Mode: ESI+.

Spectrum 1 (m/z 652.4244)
DOMINANT (> 33 %)	133.088 [C6H13O3+] 307.156 [C17H23O5+] 309.170 [C17H25O5+] 337.110 351.182 [C19H27O6+] 367.214
INTERMEDIATE (8–33 %)	89.062 [C4H9O2+] 177.115 337.169 365.199 367.182 368.218 369.230 393.198
Annotation?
Tentative composition C32H62NO12+. This spectrum alone may not be enough to confirm it. (p = 0.58). Retention 3.5 min.

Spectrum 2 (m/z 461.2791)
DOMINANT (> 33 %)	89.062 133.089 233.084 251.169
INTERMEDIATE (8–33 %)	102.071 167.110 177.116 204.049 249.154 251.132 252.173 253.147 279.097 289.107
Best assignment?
Unknown. Retention 3.9 min.

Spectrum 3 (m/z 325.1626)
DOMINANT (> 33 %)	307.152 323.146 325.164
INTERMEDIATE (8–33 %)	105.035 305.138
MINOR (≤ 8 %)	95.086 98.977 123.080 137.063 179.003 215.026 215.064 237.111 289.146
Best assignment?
Losses from the precursor: H2O to 307.152. Tentative formulas, best first: C17H25O6+, score 0.72; C12H25N2O8+, score 0.24. Top candidate: [M+H]+ of C17H24O6. Under C17H25O6+: assigned ions: 307.152 C17H23O5+, 289.146 C17H21O4+, 237.111 C13H17O4+, 123.080 C8H11O+, 105.035 C7H5O+, 95.086 C7H11+. Retention 2.8 min.

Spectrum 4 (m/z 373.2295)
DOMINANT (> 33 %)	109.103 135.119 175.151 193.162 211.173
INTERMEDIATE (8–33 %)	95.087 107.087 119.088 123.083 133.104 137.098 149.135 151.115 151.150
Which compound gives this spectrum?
Small ions: 151.150 C11H19+, 135.119 C10H15+, 109.103 C8H13+, 107.087 C8H11+, 95.087 C7H11+. Retention 3.6 min.

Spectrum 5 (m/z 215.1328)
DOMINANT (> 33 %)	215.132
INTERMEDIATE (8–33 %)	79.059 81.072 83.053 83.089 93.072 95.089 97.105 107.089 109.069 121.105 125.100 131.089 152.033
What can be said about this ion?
Small ions: 93.072 C7H9+, 81.072 C6H9+. Retention 3.7 min.

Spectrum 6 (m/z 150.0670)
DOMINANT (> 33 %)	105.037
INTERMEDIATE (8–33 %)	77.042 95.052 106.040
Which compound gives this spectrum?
Ion C7H8N3O+, likely [M+H]+ of C7H7N3O; structure open. Some main peaks are unassigned, so the spectrum may be mixed. Retention 3.8 min.

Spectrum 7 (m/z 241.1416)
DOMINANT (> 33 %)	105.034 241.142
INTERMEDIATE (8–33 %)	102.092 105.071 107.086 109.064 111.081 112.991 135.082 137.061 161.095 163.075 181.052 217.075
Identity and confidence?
Unknown. Retention 2.8 min.

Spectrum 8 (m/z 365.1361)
DOMINANT (> 33 %)	167.071 [C9H11O3+ (C11H11NaO2 lost)]
INTERMEDIATE (8–33 %)	168.074 347.170 363.160 365.137 [precursor]
MINOR (≤ 8 %)	348.166
Best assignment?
Tentatively Di(propylene glycol) dibenzoate, CC(COCC(C)OC(=O)c1ccccc1)OC(=O)c1ccccc1 (C20H22O5, [M+Na]+). Another ion of the same compound would help confirm this. (p = 0.57). Retention 2.6 min.

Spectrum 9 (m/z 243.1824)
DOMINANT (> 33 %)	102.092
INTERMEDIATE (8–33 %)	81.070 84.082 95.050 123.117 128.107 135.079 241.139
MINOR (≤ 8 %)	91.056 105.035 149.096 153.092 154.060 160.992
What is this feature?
Small ions: 84.082 C5H10N+. Possible markers: 84.082 (lysine or pipecolate immonium). Tentative formulas, best first: C11H23N4O2+, score 0.12. Retention 2.5 min.

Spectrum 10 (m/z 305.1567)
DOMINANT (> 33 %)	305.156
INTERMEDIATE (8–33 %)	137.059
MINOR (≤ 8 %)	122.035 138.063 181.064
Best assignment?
Likely Hexaethylene glycol, OCCOCCOCCOCCOCCOCCO (C12H26O7, [M+Na]+). Another ion of the same compound would help confirm this. (p = 0.80). Retention 2.4 min.

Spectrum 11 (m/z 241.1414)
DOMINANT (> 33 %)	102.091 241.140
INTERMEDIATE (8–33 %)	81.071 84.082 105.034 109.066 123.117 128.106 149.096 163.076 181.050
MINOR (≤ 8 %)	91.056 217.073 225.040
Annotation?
Small ions: 84.082 C5H10N+. Retention 2.5 min.

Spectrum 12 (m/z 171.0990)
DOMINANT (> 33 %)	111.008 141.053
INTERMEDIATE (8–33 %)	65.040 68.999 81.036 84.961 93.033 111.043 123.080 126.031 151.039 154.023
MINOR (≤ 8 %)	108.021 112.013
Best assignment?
Unknown. Retention 2.3 min.

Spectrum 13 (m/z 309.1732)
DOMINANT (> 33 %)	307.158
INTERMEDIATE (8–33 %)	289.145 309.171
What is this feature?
Tentative formulas, best first: C14H29O5S+, score 0.41. Retention 3.7 min.

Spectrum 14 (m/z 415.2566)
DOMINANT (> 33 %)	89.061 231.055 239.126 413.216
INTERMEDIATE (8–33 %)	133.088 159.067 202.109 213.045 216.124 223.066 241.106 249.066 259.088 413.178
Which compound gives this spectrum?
Ion formula C18H39O10+; adduct and structure open. A better scan would help confirm this. Some main peaks are unassigned, so the spectrum may be mixed. Retention 3.1 min.

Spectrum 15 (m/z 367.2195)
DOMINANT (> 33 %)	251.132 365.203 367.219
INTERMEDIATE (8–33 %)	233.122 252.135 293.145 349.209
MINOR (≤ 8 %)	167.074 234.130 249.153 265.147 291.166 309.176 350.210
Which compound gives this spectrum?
Losses from the precursor: H2O to 349.209. Tentative formulas, best first: C17H35O6S+, score 0.14. Retention 3.9 min.

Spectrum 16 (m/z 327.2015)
DOMINANT (> 33 %)	89.061 [C4H9O2+] 133.086 [C6H13O3+ (C8H18O5 lost)] 325.163
INTERMEDIATE (8–33 %)	107.048 [C7H7O+] 125.058 307.151
MINOR (≤ 8 %)	93.069 [C7H9+] 99.043 [C5H7O2+] 111.044 [C6H7O2+] 119.086 [C9H11+] 153.094 177.111 [C8H17O4+ (C6H14O4 lost)] 181.050 221.074
What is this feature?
Tentatively heptaethylene glycol, OCCOCCOCCOCCOCCOCCOCCO (C14H30O8, [M+H]+). (p = 0.56). Retention 2.7 min.
Chance of each structure for C14H30O8 [M+H]+: heptaethylene glycol, OCCOCCOCCOCCOCCOCCOCCO: 56%; none of these: 44%

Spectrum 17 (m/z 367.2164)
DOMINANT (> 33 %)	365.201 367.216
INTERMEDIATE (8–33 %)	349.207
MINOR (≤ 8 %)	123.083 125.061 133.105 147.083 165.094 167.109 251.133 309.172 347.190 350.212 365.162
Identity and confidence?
Losses from the precursor: H2O to 349.207. Tentative formulas, best first: C17H35O6S+, score 0.61. Top candidate: [M+H]+ of C17H34O6S. Under C17H35O6S+: peaks explained: 349.207 C17H33O5S+, 309.172 C14H29O5S+, 251.133 C11H23O4S+, 167.109 C10H15O2+, 165.094 C7H17O2S+, 147.083 C7H15OS+, 133.105 C7H17S+, 125.061 C7H9O2+. Retention 3.7 min.

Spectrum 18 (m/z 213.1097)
DOMINANT (> 33 %)	105.033 [C7H5O+ (C4H12O3 lost)] 149.059 [C9H9O2+ (C2H8O2 lost)]
INTERMEDIATE (8–33 %)	106.037 137.024
MINOR (≤ 8 %)	77.039 [C6H5+ (C5H12O4 lost)] 109.065 [C7H9O+ (C4H8O3 lost)] 150.063 151.038 [C8H7O3+ (C3H10O lost)] 213.113 [precursor]
What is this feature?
Tentative composition C11H17O4+. A better scan would help confirm this. (p = 0.50). Retention 2.3 min.

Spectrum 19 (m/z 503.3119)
DOMINANT (> 33 %)	89.061 [C4H9O2+ (*CCOCCO)] 133.087 [C6H13O3+ (*CCOCCOCCO)] 261.113 [C15H17O4+] 265.108 [C14H17O5+] 265.144 [C15H21O4+] 267.161 [C15H23O4+]
INTERMEDIATE (8–33 %)	233.078 247.096 [C14H15O4+] 263.127 [C15H19O4+] 275.086 283.151 291.122 295.153 500.208
Identity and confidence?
Likely undecaethylene glycol, OCCOCCOCCOCCOCCOCCOCCOCCOCCOCCOCCO (C22H46O12, [M+H]+). A better scan would help confirm this. (p = 0.76). Retention 3.3 min.
Chance of each structure for C22H46O12 [M+H]+: undecaethylene glycol, OCCOCCOCCOCCOCCOCCOCCOCCOCCOCCOCCO: 76%; none of these: 24%

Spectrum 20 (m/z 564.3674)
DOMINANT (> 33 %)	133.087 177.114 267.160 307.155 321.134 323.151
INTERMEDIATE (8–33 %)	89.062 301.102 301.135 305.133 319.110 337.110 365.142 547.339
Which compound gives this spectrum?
Small ions: 89.062 C4H9O2+. Possible markers: 89.062 (polyethylene glycol unit). Tentative formulas, best first: C30H50N3O7+, score 0.24. Retention 3.4 min.

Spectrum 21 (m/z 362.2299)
DOMINANT (> 33 %)	73.030 [C3H5O2+] 89.062 105.035 [C7H5O+] 107.051 [C7H7O+] 109.068 133.089 163.077 [C10H11O2+ (C11H21NO2 lost)] 172.136 [C9H18NO2+ (C12H14O2 lost)] 347.189
INTERMEDIATE (8–33 %)	125.062 [C7H9O2+] 135.086 245.076 263.084 265.148
What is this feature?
Tentative composition C21H32NO4+. This spectrum alone may not be enough to confirm it. (p = 0.53). Retention 3.7 min.

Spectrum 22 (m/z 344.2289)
DOMINANT (> 33 %)	89.061 [C4H9O2+ (*CCOCCO)] 105.034 [C7H5O+] 133.086 [C6H13O3+ (*CCOCCOCCO)] 163.075 [C10H11O2+ (C4H23NO6 lost)]
INTERMEDIATE (8–33 %)	123.046 [C7H7O2+] 125.059 [C7H9O2+] 153.055 [C8H9O3+ (C6H25NO5 lost)] 164.080 177.113 [C8H17O4+ (*CCOCCOCCOCCO)] 185.083 [C9H13O4+ (C5H21NO4 lost)] 211.073 243.058 261.065
MINOR (≤ 8 %)	183.035
Identity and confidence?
Likely heptaethylene glycol, OCCOCCOCCOCCOCCOCCOCCO (C14H30O8, [M+NH4]+). (p = 0.90). Retention 2.8 min.
Chance of each structure for C14H30O8 [M+NH4]+: heptaethylene glycol, OCCOCCOCCOCCOCCOCCOCCO: 90%; none of these: 10%

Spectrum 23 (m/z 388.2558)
DOMINANT (> 33 %)	89.061 [C4H9O2+ (*CCOCCO)] 133.087 [C6H13O3+ (*CCOCCOCCO)]
INTERMEDIATE (8–33 %)	134.090 177.112 [C8H17O4+ (*CCOCCOCCOCCO)]
MINOR (≤ 8 %)	87.045 [C4H7O2+] 90.063 95.085 [C7H11+] 123.081 [C8H11O+] 125.096 [C8H13O+] 149.098 [C10H13O+] 371.228 [C16H35O9+ (NH3 lost)]
Identity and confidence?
Likely Octaethylene glycol, OCCOCCOCCOCCOCCOCCOCCOCCO (C16H34O9, [M+NH4]+). (p = 0.85). Retention 2.9 min.
Chance of each structure for C16H34O9 [M+NH4]+: Octaethylene glycol, OCCOCCOCCOCCOCCOCCOCCOCCO: 85%; none of these: 15%

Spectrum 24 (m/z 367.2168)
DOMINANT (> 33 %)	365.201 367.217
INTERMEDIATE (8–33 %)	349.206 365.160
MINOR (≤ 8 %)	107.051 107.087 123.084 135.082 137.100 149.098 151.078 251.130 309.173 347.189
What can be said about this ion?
Losses from the precursor: H2O to 349.206. Small ions: 107.087 C8H11+. Tentative formulas, best first: C17H35O6S+, score 0.10. Retention 3.7 min.

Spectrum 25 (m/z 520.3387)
DOMINANT (> 33 %)	89.061 [C4H9O2+] 133.087 [C6H13O3+] 165.093 [C10H13O2+] 177.114 [C8H17O4+] 219.104 [C13H15O3+] 281.138 [C15H21O5+]
INTERMEDIATE (8–33 %)	207.139 [C13H19O2+] 265.107 [C14H17O5+] 265.144 [C15H21O4+] 291.125 295.154 307.154 337.109 503.312 [C22H47O12+ (NH3 lost)]
What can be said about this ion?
Tentatively undecaethylene glycol, OCCOCCOCCOCCOCCOCCOCCOCCOCCOCCOCCO (C22H46O12, [M+NH4]+). Class: Organooxygen compounds. (p = 0.56). Retention 3.3 min.
Chance of each structure for C22H46O12 [M+NH4]+: undecaethylene glycol, OCCOCCOCCOCCOCCOCCOCCOCCOCCOCCOCCO: 56%; CCOC(O)COCCOCCOCCOCCOCCOCCOCCOCCOCCO: 3%; none of these: 41%

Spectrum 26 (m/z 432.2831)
DOMINANT (> 33 %)	89.061 [C4H9O2+ (*CCOCCO)] 133.087 [C6H13O3+ (*CCOCCOCCO)] 177.112 [C8H17O4+ (*CCOCCOCCOCCO)] 231.056
INTERMEDIATE (8–33 %)	151.040 [C8H7O3+] 213.043 225.111 [C12H17O4+] 233.080 249.067 261.111 279.120 303.089 415.256 [C18H39O10+ (NH3 lost)]
MINOR (≤ 8 %)	239.148 [C10H23O6+ (*OCCOCCOCCOCCOCCO)]
Identity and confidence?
Likely Nonaethylene glycol, OCCOCCOCCOCCOCCOCCOCCOCCOCCO (C18H38O10, [M+NH4]+). Class: Organooxygen compounds. (p = 0.82). Retention 3.1 min.
Chance of each structure for C18H38O10 [M+NH4]+: Nonaethylene glycol, OCCOCCOCCOCCOCCOCCOCCOCCOCCO: 82%; none of these: 18%

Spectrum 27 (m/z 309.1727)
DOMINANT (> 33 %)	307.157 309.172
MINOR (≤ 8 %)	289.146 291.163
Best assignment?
Tentative formulas, best first: C14H29O5S+, score 0.84. Top candidate: [M+H]+ of C14H28O5S. Retention 3.6 min.

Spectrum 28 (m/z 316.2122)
DOMINANT (> 33 %)	102.092 [C5H12NO+] 149.060 [C9H9O2+ (C7H21NO3 lost)] 259.114
INTERMEDIATE (8–33 %)	81.071 [C6H9+] 84.081 [C5H10N+] 105.033 [C7H5O+] 115.039 [C5H7O3+] 123.117 [C9H15+ (C7H15NO5 lost)] 128.107 [C7H14NO+ (C9H16O4 lost)] 316.213 [precursor]
MINOR (≤ 8 %)	103.095 150.063 260.117
Best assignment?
Ion C16H30NO5+, likely [M+H]+ of C16H29NO5; structure open. Class: Fatty Acyls. (p = 0.87). Retention 2.6 min.
Chance of each structure for C16H29NO5 [M+H]+: COC(=O)CCC(=O)OCCN1C(C)(C)CC(O)CC1(C)C: 21%; COC(=O)CCC(=O)OC1CC(C)(C)N(CCO)C(C)(C)C1 (in silico): 6%; none of these: 73%

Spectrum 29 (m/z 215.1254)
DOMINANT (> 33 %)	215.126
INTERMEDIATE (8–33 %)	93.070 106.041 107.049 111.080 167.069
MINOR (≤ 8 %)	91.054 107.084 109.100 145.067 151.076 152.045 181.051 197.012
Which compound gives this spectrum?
Tentative formulas, best first: C9H20NaO4+, score 0.72; C11H19O4+, score 0.22. Top candidate: [M+Na]+ of C9H20O4. Under C9H20NaO4+: peaks explained: 93.070 C7H9+, 91.054 C7H7+. Retention 2.7 min.

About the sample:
Mass spectrometer: maXis
Study design: Test of swab sampling for the International Space Station project. Swabs were loaded at different dose levels and compared with transfer controls, plate blanks and pooled QC samples.
Material: swab
Dose: low
Dataset: International Space Station Swab Testing - Maxis
MassIVE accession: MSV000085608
